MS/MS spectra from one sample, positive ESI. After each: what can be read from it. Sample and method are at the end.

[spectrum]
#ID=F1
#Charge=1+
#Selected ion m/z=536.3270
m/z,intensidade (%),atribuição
73.0288,6,C3H5O2+
87.0443,100,C4H7O2+
89.0599,38,C4H9O2+
95.0494,4,C6H7O+
113.0599,18,C6H9O2+
131.0704,10,C6H11O3+
133.0860,20,C6H13O3+
157.0862,4,C8H13O3+
175.0970,4,C8H15O4+
177.1125,5,C8H17O4+
Call: C22H50NO13+; most likely C22H46O13 as [M+NH4]+. No structure assigned. Class: Organooxygen compounds. (p = 0.84). Observed at 2.5 min.

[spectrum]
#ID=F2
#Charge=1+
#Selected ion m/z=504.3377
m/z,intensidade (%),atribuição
87.0443,6,C4H7O2+
89.0599,100,C4H9O2+
131.0703,3,
133.0860,72,C6H13O3+
177.1124,22,C8H17O4+
221.1389,3,
283.1740,2,
327.2024,2,
459.2806,16,C20H43O11+ (loss of C2H7N)
504.3391,7,precursor
Call: [M+NH4]+ of C22H46O11; best candidate, uncertain: CCOCCOCCOCCOCCOCCOCCOCCOCCOCCOCCO. (p = 0.64). Observed at 2.5 min.
Chance of each structure for C22H46O11 [M+NH4]+: CCOCCOCCOCCOCCOCCOCCOCCOCCOCCOCCO: 0.64; OCCOCCOCCOCCOCCCCOCCOCCOCCOCCOCCO: 0.03; none of these: 0.33

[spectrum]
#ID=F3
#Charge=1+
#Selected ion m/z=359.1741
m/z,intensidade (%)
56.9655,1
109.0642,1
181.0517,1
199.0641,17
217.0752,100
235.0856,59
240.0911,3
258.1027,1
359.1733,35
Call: Reads as metal adduct ion. (p = 0.77). Observed at 2.6 min.

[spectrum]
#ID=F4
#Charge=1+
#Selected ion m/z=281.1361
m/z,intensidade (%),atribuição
71.0495,1,C4H7O+
99.0443,2,C5H7O2+
109.0647,1,C7H9O+
135.0807,1,C9H11O+
139.0367,14,C5H8NaO3+
165.0888,15,C8H14NaO2+
217.0747,2,
235.0855,1,
263.1268,2,C13H20NaO4+ (loss of H2O)
281.1364,100,precursor
Call: C13H22NaO5+; most likely C13H22O5 as [M+Na]+. No structure assigned. (p = 0.73). Observed at 2.6 min.

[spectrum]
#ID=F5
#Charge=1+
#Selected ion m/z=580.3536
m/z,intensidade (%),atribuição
59.0497,5,C3H7O+
87.0443,100,C4H7O2+
89.0599,42,C4H9O2+
95.0492,5,C6H7O+
113.0597,23,C6H9O2+
131.0704,11,C6H11O3+
133.0861,20,C6H13O3+
157.0865,4,C8H13O3+
175.0974,4,C8H15O4+
177.1127,4,C8H17O4+
Call: Ion formula probably C24H54NO14+. (p = 0.66). Observed at 2.6 min.
Chance of each structure for C24H50O14 [M+NH4]+: OCCOCCOCCOCCOCCOCCOCCOCCOCCOCCOCCOCCOO: 0.20; OCCOCCOCCOCCOCCOCCOOCCOCCOCCOCCOCCOCCO: 0.04; none of these: 0.76

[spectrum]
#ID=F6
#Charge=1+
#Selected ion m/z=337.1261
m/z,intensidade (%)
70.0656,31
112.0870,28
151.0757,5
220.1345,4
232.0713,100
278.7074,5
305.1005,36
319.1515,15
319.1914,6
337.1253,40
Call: Neutral losses: CH4O to 305.1005. Small ions: 112.0870 C5H10N3+, 70.0656 C4H8N+. Formula candidates: C13H17N6O5+, score 0.41. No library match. Observed at 2.6 min.

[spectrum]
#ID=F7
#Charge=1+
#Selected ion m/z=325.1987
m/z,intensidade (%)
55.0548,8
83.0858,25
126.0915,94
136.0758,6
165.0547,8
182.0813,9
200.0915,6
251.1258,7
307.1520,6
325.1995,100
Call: Ion formula probably C16H30NaO5+. A better scan would help confirm this. Observed at 2.7 min.

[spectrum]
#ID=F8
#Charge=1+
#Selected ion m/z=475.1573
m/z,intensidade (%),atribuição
89.0599,7,C4H9O2+
154.1497,7,
248.0663,12,C11H13NaO5+•
249.1117,6,C14H17O4+
250.0808,7,C11H15NaO5+•
381.4005,7,
440.7236,6,
445.1472,21,C21H26NaO9+ (loss of CH2O)
464.3686,7,
475.1609,100,precursor
Call: C22H28NaO10+; most likely C22H28O10 as [M+Na]+. No structure assigned. A better scan would help confirm this. (p = 0.91). Observed at 2.7 min.
Chance of each structure for C22H28O10 [M+Na]+: COc1cc(C(O)C(CO)Oc2c(OC)cc(C(=O)CCO)cc2OC)cc(OC)c1O (in silico): 0.10; COc1cc(C(O)C(CO)Oc2c(OC)cc(C3OC3CO)cc2OC)cc(OC)c1O (in silico): 0.03; none of these: 0.87

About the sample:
Species: Homo sapiens
Instrument: Q Exactive
This injection: method: C18 reverse phase, positive ESI, Q Exactive; treatment: bacteriophage therapy with antibiotics; extract: ethanol-water (9:1); time: day 2; material: feces swab; clinical group: Staphylococcus aureus device infection
Project: Bacteriophage
